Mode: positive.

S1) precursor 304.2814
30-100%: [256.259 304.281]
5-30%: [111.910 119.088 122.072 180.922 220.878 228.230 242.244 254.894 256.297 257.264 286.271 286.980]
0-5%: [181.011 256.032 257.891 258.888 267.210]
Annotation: Ion formula probably C17H38NO3+. This scan alone may not settle the call. Confidence 0.75. Observed at 4.9 min.
Peaks:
- 228.230: C14H30NO+
- 242.244: C15H32NO+
- 256.259: C16H34NO+
- 286.271: C17H36NO2+
- 304.281: precursor

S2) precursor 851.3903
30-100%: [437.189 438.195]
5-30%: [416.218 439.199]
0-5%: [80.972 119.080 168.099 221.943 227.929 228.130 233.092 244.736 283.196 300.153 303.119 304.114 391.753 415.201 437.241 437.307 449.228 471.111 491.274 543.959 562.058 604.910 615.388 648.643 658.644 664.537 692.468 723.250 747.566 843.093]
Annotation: Ion formula probably C48H60NaO12+. This scan alone may not settle the call. Confidence 0.77. Observed at 5.2 min.

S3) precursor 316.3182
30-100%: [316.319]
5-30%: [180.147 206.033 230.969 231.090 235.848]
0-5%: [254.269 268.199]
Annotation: Ion formula probably C19H42NO2+. This scan alone may not settle the call. Observed at 5.2 min.

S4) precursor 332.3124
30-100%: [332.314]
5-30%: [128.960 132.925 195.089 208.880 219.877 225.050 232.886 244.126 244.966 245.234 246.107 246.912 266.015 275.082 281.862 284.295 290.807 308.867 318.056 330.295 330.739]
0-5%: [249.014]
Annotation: Ion formula probably C19H42NO3+. This scan alone may not settle the call. Some main peaks are unassigned, so the spectrum may be mixed. Observed at 5.5 min.

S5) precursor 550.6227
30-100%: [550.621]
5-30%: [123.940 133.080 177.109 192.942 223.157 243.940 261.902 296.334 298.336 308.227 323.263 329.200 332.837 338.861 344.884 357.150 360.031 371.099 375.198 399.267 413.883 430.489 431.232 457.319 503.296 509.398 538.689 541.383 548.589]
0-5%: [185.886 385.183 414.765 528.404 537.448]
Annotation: Ion formula probably C38H80N+. This scan alone may not settle the call. Observed at 9.6 min.

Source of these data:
Study organism: Homo sapiens
Acquired on: maXis
Title: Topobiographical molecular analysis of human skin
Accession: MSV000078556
